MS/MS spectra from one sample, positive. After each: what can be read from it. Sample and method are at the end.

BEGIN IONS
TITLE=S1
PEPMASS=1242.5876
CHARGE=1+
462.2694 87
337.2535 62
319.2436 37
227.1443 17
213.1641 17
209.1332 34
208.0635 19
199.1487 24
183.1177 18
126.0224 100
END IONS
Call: No confident match or formula. Observed at 5.0 min.

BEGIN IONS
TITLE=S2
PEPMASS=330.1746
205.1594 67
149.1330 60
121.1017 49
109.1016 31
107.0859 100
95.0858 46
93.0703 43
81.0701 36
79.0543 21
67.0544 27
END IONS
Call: Formula candidates: C16H28NO4S+ (100% of fragment height). If right, neutral C16H27NO4S, [M+H]+. If C16H28NO4S+: peaks explained: 205.1594 C14H21O+, 149.1330 C11H17+, 121.1017 C9H13+, 109.1016 C8H13+, 107.0859 C8H11+, 95.0858 C7H11+, 93.0703 C7H9+, 81.0701 C6H9+, 79.0543 C6H7+, 67.0544 C5H7+. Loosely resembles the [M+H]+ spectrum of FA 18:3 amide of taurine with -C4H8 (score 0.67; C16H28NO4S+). Observed at 5.0 min.

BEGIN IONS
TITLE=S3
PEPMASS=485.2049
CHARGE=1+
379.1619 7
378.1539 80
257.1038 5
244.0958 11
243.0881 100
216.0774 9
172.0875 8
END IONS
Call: Formula candidates: C23H33O11+ (100% of fragment height). Observed at 5.0 min.

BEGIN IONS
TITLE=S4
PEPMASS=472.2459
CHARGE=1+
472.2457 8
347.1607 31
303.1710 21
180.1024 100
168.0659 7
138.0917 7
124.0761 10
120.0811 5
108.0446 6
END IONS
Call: Ion formula probably C25H34N3O6+. This scan alone may not settle the call. Observed at 5.0 min.
Peaks: m/z 108.0446 C6H6NO+ | m/z 120.0811 C8H10N+ | m/z 124.0761 C7H10NO+ | m/z 138.0917 C8H12NO+ | m/z 168.0659 C8H10NO3+ | m/z 180.1024 C10H14NO2+ | m/z 303.1710 C17H23N2O3+ (C8H11NO3 lost) | m/z 347.1607 C18H23N2O5+ (C7H11NO lost) | m/z 472.2457 C25H34N3O6+ (precursor)

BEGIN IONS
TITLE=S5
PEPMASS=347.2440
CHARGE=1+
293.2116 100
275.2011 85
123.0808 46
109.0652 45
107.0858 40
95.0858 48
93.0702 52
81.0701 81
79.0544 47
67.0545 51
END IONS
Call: Tentatively the lipid FA 18:1;O4 (C18H34O6, [M+H]+). Observed at 5.0 min.
Peaks: m/z 67.0545 C5H7+ | m/z 79.0544 C6H7+ | m/z 81.0701 C6H9+ | m/z 93.0702 C7H9+ | m/z 95.0858 C7H11+ | m/z 107.0858 C8H11+ | m/z 109.0652 C7H9O+ | m/z 123.0808 C8H11O+ | m/z 275.2011 C18H27O2+ (H8O4 lost) | m/z 293.2116 C18H29O3+ (3 H2O lost)

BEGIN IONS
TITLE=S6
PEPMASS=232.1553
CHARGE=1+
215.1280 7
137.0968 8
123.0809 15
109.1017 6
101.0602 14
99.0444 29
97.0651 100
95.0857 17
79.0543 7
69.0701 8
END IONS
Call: Composition C11H22NO4+; not identified further. This scan alone may not settle the call. Observed at 5.1 min.
Peaks: m/z 69.0701 C5H9+ (C6H13NO4 lost) | m/z 79.0543 C6H7+ (C5H15NO4 lost) | m/z 95.0857 C7H11+ (C4H11NO4 lost) | m/z 97.0651 C6H9O+ (C5H13NO3 lost) | m/z 99.0444 C5H7O2+ (C6H15NO2 lost) | m/z 101.0602 C5H9O2+ (C6H13NO2 lost) | m/z 109.1017 C8H13+ (C3H9NO4 lost) | m/z 123.0809 C8H11O+ (C3H11NO3 lost) | m/z 137.0968 C9H13O+ (C2H9NO3 lost) | m/z 215.1280 C11H19O4+ (NH3 lost)

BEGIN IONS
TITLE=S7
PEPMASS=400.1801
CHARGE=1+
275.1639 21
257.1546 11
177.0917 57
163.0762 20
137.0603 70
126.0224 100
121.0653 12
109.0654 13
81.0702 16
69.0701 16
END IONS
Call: Ion C19H30NO6S+, likely [M+H]+ of C19H29NO6S; structure open. Observed at 5.1 min.
Peaks: m/z 69.0701 C5H9+ | m/z 81.0702 C6H9+ | m/z 109.0654 C7H9O+ | m/z 121.0653 C8H9O+ | m/z 126.0224 C2H8NO3S+ | m/z 137.0603 C8H9O2+ | m/z 163.0762 C10H11O2+ | m/z 177.0917 C11H13O2+ | m/z 257.1546 C17H21O2+ (C2H9NO4S lost) | m/z 275.1639 C17H23O3+ (C2H7NO3S lost)
Candidates for C19H29NO6S [M+H]+, with the chance of each: Cc1cc(O)cc2c1OC(C)(CCCC(C)C(=O)NCCS(=O)(=O)O)CC2 (in silico) (0.17) | not listed (0.83)

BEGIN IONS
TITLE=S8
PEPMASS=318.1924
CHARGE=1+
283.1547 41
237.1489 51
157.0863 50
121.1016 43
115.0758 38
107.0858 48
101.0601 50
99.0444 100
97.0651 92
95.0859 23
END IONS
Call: Ion formula probably C15H28NO6+. This scan alone may not settle the call. Observed at 5.1 min.
Peaks: m/z 95.0859 C7H11+ | m/z 97.0651 C6H9O+ | m/z 99.0444 C5H7O2+ | m/z 101.0601 C5H9O2+ | m/z 107.0858 C8H11+ | m/z 115.0758 C6H11O2+ | m/z 121.1016 C9H13+ (C6H15NO6 lost) | m/z 157.0863 C8H13O3+ (C7H15NO3 lost) | m/z 237.1489 C14H21O3+ (CH7NO3 lost) | m/z 283.1547 C15H23O5+ (H2O + NH3 lost)

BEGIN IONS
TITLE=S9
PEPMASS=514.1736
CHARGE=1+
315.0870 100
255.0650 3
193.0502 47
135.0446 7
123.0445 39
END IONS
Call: Formula candidates: C26H28NO10+ (95% of fragment height). Observed at 5.2 min.

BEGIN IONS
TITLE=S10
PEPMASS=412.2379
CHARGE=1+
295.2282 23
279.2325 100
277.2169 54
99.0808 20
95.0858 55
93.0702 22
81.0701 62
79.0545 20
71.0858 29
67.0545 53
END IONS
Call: Ion C18H38NO7S+, likely [M+NH4]+ of C18H34O7S; structure open. Observed at 5.2 min.
Peaks: m/z 67.0545 C5H7+ | m/z 71.0858 C5H11+ | m/z 79.0545 C6H7+ | m/z 81.0701 C6H9+ | m/z 93.0702 C7H9+ | m/z 95.0858 C7H11+ | m/z 99.0808 C6H11O+

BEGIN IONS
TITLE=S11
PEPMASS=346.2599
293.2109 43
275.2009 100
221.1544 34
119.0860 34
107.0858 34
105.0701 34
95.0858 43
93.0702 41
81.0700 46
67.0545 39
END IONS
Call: Ion formula probably C18H36NO5+. This scan alone may not settle the call. Observed at 5.2 min.
Peaks: m/z 67.0545 C5H7+ | m/z 81.0700 C6H9+ | m/z 93.0702 C7H9+ | m/z 95.0858 C7H11+ | m/z 105.0701 C8H9+ | m/z 107.0858 C8H11+ | m/z 119.0860 C9H11+ | m/z 275.2009 C18H27O2+ (H9NO3 lost) | m/z 293.2109 C18H29O3+ (2 H2O + NH3 lost)

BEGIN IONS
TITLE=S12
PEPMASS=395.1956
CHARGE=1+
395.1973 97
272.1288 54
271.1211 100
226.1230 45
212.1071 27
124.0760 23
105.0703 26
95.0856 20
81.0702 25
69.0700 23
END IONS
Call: Ion C23H27N2O4+, likely [M+H]+ of C23H26N2O4; structure open. Observed at 5.3 min.
Peaks: m/z 69.0700 C5H9+ | m/z 81.0702 C6H9+ | m/z 95.0856 C7H11+ | m/z 105.0703 C8H9+ | m/z 124.0760 C7H10NO+ | m/z 212.1071 C14H14NO+ (C9H13NO3 lost) | m/z 226.1230 C15H16NO+ (C8H11NO3 lost) | m/z 272.1288 C16H18NO3+ (C7H9NO lost) | m/z 395.1973 C23H27N2O4+ (precursor)

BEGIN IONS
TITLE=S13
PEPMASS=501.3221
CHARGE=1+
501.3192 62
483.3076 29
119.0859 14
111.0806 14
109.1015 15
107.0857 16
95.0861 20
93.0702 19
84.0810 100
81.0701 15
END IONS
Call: Low-mass fragments fit 119.0859 C9H11+, 109.1015 C8H13+, 107.0857 C8H11+, 95.0861 C7H11+, 93.0702 C7H9+, 84.0810 C5H10N+, 81.0701 C6H9+. Commonly read as 84.0810 (lysine or pipecolate immonium), though other structures fit. Formula candidates: C25H45N2O8+ (96% of fragment height). Observed at 5.3 min.

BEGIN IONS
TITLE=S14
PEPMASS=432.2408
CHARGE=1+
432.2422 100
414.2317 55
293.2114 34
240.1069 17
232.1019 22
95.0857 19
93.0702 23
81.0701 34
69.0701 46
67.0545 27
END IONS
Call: Ion formula probably C21H38NO6S+. This scan alone may not settle the call. Observed at 5.3 min.
Peaks: m/z 67.0545 C5H7+ | m/z 69.0701 C5H9+ | m/z 81.0701 C6H9+ | m/z 93.0702 C7H9+ | m/z 95.0857 C7H11+ | m/z 232.1019 C10H18NO3S+ | m/z 240.1069 C12H18NO2S+ (C9H20O4 lost) | m/z 293.2114 C18H29O3+ (C3H9NO3S lost) | m/z 414.2317 C21H36NO5S+ (H2O lost) | m/z 432.2422 C21H38NO6S+ (precursor)

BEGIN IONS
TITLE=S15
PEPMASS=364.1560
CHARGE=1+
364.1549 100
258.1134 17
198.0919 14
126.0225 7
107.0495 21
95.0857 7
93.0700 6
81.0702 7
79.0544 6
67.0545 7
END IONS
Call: Formula candidates: C22H22NO4+ (91% of fragment height); C19H26NO4S+ (96% of fragment height). If C22H22NO4+: fragments: 258.1134 C15H16NO3+, 198.0919 C13H12NO+, 107.0495 C7H7O+, 95.0857 C7H11+, 93.0700 C7H9+, 81.0702 C6H9+, 79.0544 C6H7+, 67.0545 C5H7+. Observed at 5.3 min.

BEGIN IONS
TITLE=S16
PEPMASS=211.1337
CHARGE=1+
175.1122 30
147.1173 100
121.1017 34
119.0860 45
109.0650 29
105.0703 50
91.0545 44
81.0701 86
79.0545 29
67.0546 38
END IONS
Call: Composition C12H19O3+; not identified further. This scan alone may not settle the call. Observed at 5.3 min.
Peaks: m/z 67.0546 C5H7+ (C7H12O3 lost) | m/z 79.0545 C6H7+ (C6H12O3 lost) | m/z 81.0701 C6H9+ (C6H10O3 lost) | m/z 91.0545 C7H7+ (C5H12O3 lost) | m/z 105.0703 C8H9+ (C4H10O3 lost) | m/z 109.0650 C7H9O+ (C5H10O2 lost) | m/z 119.0860 C9H11+ (C3H8O3 lost) | m/z 121.1017 C9H13+ (C3H6O3 lost) | m/z 147.1173 C11H15+ (CH2O2 + H2O lost) | m/z 175.1122 C12H15O+ (2 H2O lost)

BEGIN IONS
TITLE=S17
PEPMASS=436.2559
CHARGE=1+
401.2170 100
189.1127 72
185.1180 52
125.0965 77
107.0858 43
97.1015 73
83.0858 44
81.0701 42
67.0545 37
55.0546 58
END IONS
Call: Ion C20H38NO9+, likely [M+NH4]+ of C20H34O9; structure open. This scan alone may not settle the call. Observed at 5.4 min.
Peaks: m/z 55.0546 C4H7+ | m/z 67.0545 C5H7+ | m/z 81.0701 C6H9+ | m/z 83.0858 C6H11+ | m/z 97.1015 C7H13+ | m/z 107.0858 C8H11+ | m/z 125.0965 C8H13O+ | m/z 185.1180 C10H17O3+ | m/z 189.1127 C9H17O4+ | m/z 401.2170 C20H33O8+ (H2O + NH3 lost)

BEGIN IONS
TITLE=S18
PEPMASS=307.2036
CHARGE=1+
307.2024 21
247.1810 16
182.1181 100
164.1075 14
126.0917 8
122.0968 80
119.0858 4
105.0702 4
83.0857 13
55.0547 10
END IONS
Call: Ion formula probably C17H27N2O3+. Observed at 5.4 min.
Peaks: m/z 55.0547 C4H7+ | m/z 83.0857 C6H11+ | m/z 122.0968 C8H12N+ (C9H15NO3 lost) | m/z 126.0917 C7H12NO+ (C10H15NO2 lost) | m/z 164.1075 C10H14NO+ (C7H13NO2 lost) | m/z 182.1181 C10H16NO2+ (C7H11NO lost) | m/z 247.1810 C15H23N2O+ (C2H4O2 lost) | m/z 307.2024 C17H27N2O3+ (precursor)

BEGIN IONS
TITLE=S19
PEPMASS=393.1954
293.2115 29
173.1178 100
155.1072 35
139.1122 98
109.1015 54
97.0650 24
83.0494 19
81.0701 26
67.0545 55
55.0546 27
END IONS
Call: Ion formula probably C21H29O7+. This scan alone may not settle the call. Observed at 5.4 min.
Peaks: m/z 55.0546 C4H7+ | m/z 67.0545 C5H7+ | m/z 81.0701 C6H9+ | m/z 83.0494 C5H7O+ | m/z 97.0650 C6H9O+ | m/z 109.1015 C8H13+ | m/z 139.1122 C9H15O+ | m/z 155.1072 C9H15O2+ | m/z 173.1178 C9H17O3+ | m/z 293.2115 C18H29O3+ (C3O4 lost)

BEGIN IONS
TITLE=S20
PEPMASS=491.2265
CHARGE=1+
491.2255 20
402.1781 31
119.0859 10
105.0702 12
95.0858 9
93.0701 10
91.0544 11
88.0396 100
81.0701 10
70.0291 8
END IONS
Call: Ion C22H39N2O6S2+, likely [M+H]+ of C22H38N2O6S2; structure open. Observed at 5.4 min.
Peaks: m/z 70.0291 C3H4NO+ | m/z 81.0701 C6H9+ | m/z 88.0396 C3H6NO2+ | m/z 91.0544 C7H7+ | m/z 93.0701 C7H9+ | m/z 95.0858 C7H11+ | m/z 105.0702 C8H9+ | m/z 119.0859 C9H11+ | m/z 402.1781 C19H32NO4S2+ (C3H7NO2 lost) | m/z 491.2255 C22H39N2O6S2+ (precursor)

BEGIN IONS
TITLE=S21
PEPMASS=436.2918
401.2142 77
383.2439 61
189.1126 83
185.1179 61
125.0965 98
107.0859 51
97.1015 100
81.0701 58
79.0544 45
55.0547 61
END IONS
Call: Ion C21H42NO8+, likely [M+NH4]+ of C21H38O8; structure open. Likely class: Fatty Acyls. Observed at 5.4 min.
Peaks: m/z 55.0547 C4H7+ | m/z 79.0544 C6H7+ | m/z 81.0701 C6H9+ | m/z 97.1015 C7H13+ | m/z 107.0859 C8H11+ | m/z 125.0965 C8H13O+ | m/z 185.1179 C10H17O3+ | m/z 189.1126 C9H17O4+ | m/z 383.2439 C21H35O6+ (2 H2O + NH3 lost)

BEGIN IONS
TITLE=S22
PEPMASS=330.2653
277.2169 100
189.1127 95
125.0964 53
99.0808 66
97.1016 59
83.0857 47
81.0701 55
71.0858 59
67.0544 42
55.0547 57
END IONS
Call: Ion C18H36NO4+, likely [M+NH4]+ of C18H32O4; structure open. This scan alone may not settle the call. Observed at 5.4 min.
Peaks: m/z 55.0547 C4H7+ | m/z 67.0544 C5H7+ | m/z 71.0858 C5H11+ | m/z 81.0701 C6H9+ | m/z 83.0857 C6H11+ | m/z 97.1016 C7H13+ | m/z 99.0808 C6H11O+ | m/z 125.0964 C8H13O+ | m/z 189.1127 C9H17O4+ (C9H19N lost) | m/z 277.2169 C18H29O2+ (2 H2O + NH3 lost)

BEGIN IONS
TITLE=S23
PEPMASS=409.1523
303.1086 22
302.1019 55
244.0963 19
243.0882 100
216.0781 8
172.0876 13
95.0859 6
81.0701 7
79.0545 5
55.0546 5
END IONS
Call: Low-mass fragments fit 95.0859 C7H11+, 81.0701 C6H9+. Formula candidates: C20H25O9+ (100% of fragment height). Observed at 5.4 min.

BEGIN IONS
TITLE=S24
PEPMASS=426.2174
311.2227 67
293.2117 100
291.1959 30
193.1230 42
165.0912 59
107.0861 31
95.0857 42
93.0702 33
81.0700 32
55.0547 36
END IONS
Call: Low-mass fragments fit 107.0861 C8H11+, 93.0702 C7H9+, 81.0700 C6H9+, 55.0547 C4H7+. Observed at 5.4 min.

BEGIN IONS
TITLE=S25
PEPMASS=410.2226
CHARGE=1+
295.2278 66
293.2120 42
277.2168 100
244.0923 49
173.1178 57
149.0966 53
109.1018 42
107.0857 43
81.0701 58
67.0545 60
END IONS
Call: Composition C18H36NO7S+; not identified further. Observed at 5.4 min.
Peaks: m/z 67.0545 C5H7+ | m/z 81.0701 C6H9+ | m/z 107.0857 C8H11+ | m/z 109.1018 C8H13+ | m/z 149.0966 C10H13O+ | m/z 173.1178 C9H17O3+

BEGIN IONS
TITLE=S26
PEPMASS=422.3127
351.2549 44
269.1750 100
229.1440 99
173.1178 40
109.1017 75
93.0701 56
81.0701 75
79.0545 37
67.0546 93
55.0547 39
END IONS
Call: Composition C21H44NO7+; not identified further. Likely class: Fatty Acyls. Observed at 5.5 min.
Peaks: m/z 55.0547 C4H7+ | m/z 67.0546 C5H7+ | m/z 79.0545 C6H7+ | m/z 81.0701 C6H9+ | m/z 93.0701 C7H9+ | m/z 109.1017 C8H13+ | m/z 173.1178 C9H17O3+ | m/z 229.1440 C12H21O4+ (C9H23NO3 lost) | m/z 351.2549 C21H35O4+ (H9NO3 lost)

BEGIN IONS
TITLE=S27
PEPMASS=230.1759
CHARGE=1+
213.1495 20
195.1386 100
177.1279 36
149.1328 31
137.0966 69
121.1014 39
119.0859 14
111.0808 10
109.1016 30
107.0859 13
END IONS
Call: Ion C12H24NO3+, likely [M+NH4]+ of C12H20O3; structure open. This scan alone may not settle the call. Observed at 5.5 min.
Peaks: m/z 107.0859 C8H11+ (C4H13NO3 lost) | m/z 109.1016 C8H13+ (C4H11NO3 lost) | m/z 111.0808 C7H11O+ (C5H13NO2 lost) | m/z 119.0859 C9H11+ (C3H13NO3 lost) | m/z 121.1014 C9H13+ (C3H11NO3 lost) | m/z 137.0966 C9H13O+ (C3H11NO2 lost) | m/z 149.1328 C11H17+ (CH7NO3 lost) | m/z 177.1279 C12H17O+ (2 H2O + NH3 lost) | m/z 195.1386 C12H19O2+ (H2O + NH3 lost) | m/z 213.1495 C12H21O3+ (NH3 lost)

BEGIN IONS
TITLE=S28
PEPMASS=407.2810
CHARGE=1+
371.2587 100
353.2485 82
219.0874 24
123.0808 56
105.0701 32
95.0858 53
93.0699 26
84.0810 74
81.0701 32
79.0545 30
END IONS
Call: Neutral losses: 2 H2O to 371.2587, 3 H2O to 353.2485. Low-mass fragments fit 105.0701 C8H9+, 95.0858 C7H11+, 84.0810 C5H10N+, 81.0701 C6H9+, 79.0545 C6H7+. Commonly read as 84.0810 (lysine or pipecolate immonium), though other structures fit. Observed at 5.5 min.

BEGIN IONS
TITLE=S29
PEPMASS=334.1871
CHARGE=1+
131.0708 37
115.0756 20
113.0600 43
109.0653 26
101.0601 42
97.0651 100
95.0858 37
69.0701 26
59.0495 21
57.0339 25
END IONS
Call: Formula candidates: C15H28NO7+ (100% of fragment height). If C15H28NO7+: peaks explained: 131.0708 C6H11O3+, 115.0756 C6H11O2+, 113.0600 C6H9O2+, 109.0653 C7H9O+, 101.0601 C5H9O2+, 97.0651 C6H9O+, 95.0858 C7H11+, 69.0701 C5H9+, 59.0495 C3H7O+, 57.0339 C3H5O+. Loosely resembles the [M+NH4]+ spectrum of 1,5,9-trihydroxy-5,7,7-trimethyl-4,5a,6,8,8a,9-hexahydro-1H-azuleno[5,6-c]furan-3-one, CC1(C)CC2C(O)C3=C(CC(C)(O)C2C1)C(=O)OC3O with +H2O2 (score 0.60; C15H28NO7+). Observed at 5.5 min.

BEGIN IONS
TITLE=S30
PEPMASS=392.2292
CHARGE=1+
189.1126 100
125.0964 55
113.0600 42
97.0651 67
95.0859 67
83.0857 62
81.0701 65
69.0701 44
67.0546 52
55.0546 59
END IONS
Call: Tentatively 9-(8-carboxyoctanoylperoxy)-9-oxononanoic acid, O=C(O)CCCCCCCC(=O)OOC(=O)CCCCCCCC(=O)O (C18H30O8, [M+NH4]+). Observed at 5.5 min.
Peaks: m/z 55.0546 C4H7+ | m/z 67.0546 C5H7+ | m/z 69.0701 C5H9+ | m/z 81.0701 C6H9+ | m/z 83.0857 C6H11+ | m/z 95.0859 C7H11+ | m/z 97.0651 C6H9O+ | m/z 113.0600 C6H9O2+ | m/z 125.0964 C8H13O+ | m/z 189.1126 C9H17O4+
Candidates for C18H30O8 [M+NH4]+, with the chance of each: 9-(8-carboxyoctanoylperoxy)-9-oxononanoic acid, O=C(O)CCCCCCCC(=O)OOC(=O)CCCCCCCC(=O)O (0.56) | not listed (0.44)

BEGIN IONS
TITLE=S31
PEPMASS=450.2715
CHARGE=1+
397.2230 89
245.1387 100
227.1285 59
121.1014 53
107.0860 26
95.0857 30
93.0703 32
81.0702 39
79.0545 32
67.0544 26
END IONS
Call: Ion C21H40NO9+, likely [M+NH4]+ of C21H36O9; structure open. This scan alone may not settle the call. Observed at 5.5 min.
Peaks: m/z 67.0544 C5H7+ | m/z 79.0545 C6H7+ | m/z 81.0702 C6H9+ | m/z 93.0703 C7H9+ | m/z 95.0857 C7H11+ | m/z 107.0860 C8H11+ | m/z 121.1014 C9H13+ | m/z 227.1285 C12H19O4+ | m/z 245.1387 C12H21O5+ | m/z 397.2230 C21H33O7+ (2 H2O + NH3 lost)

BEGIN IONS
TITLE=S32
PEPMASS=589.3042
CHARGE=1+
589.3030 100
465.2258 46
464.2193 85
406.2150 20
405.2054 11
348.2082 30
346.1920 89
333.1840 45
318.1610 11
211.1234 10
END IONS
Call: Ion C33H41N4O6+, likely [M+H]+ of C33H40N4O6; structure open. Likely class: Tetrapyrroles and derivatives. Observed at 5.5 min.
Peaks: m/z 211.1234 C14H15N2+ | m/z 318.1610 C20H20N3O+ | m/z 346.1920 C22H24N3O+ | m/z 348.2082 C22H26N3O+ | m/z 465.2258 C28H33O6+ (C5H8N4 lost) | m/z 589.3030 C33H41N4O6+ (precursor)
Candidates for C33H40N4O6 [M+H]+, with the chance of each: CC=C1C(=CC2=NC(=Cc3[nH]c(CC4NC(=O)C(CC)=C4C)c(C)c3CCC(=O)O)C(CCC(=O)O)=C2C)NC(=O)C1C (in silico) (0.10) | not listed (0.90)

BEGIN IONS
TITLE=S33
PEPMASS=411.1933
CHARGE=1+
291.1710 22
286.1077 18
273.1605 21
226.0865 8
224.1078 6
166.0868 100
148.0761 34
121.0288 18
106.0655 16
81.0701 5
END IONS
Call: Ion C23H27N2O5+, likely [M+H]+ of C23H26N2O5; structure open. Likely class: Benzene and substituted derivatives. Observed at 5.5 min.
Peaks: m/z 81.0701 C6H9+ | m/z 106.0655 C7H8N+ | m/z 121.0288 C7H5O2+ | m/z 148.0761 C9H10NO+ | m/z 166.0868 C9H12NO2+ | m/z 224.1078 C15H14NO+ (C8H13NO4 lost) | m/z 226.0865 C14H12NO2+ (C9H15NO3 lost) | m/z 273.1605 C16H21N2O2+ (C7H6O3 lost) | m/z 286.1077 C16H16NO4+ (C7H11NO lost) | m/z 291.1710 C16H23N2O3+ (C7H4O2 lost)

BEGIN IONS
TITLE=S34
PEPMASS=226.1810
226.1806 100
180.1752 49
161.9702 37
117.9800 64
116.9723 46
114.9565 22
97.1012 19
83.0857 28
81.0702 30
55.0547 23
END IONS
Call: Ion formula probably C13H24NO2+. Observed at 5.5 min.
Peaks: m/z 55.0547 C4H7+ (C9H17NO2 lost) | m/z 81.0702 C6H9+ (C7H15NO2 lost) | m/z 83.0857 C6H11+ (C7H13NO2 lost) | m/z 97.1012 C7H13+ (C6H11NO2 lost) | m/z 180.1752 C12H22N+ (CH2O2 lost) | m/z 226.1806 C13H24NO2+ (precursor)
Candidates for C13H25NO3 [M+H-H2O]+, with the chance of each: 13-amino-13-oxotridecanoic acid, NC(=O)CCCCCCCCCCCC(=O)O (in silico) (0.11) | not listed (0.89)

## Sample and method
Organism: Mus musculus
Instrument: Q Exactive
Title: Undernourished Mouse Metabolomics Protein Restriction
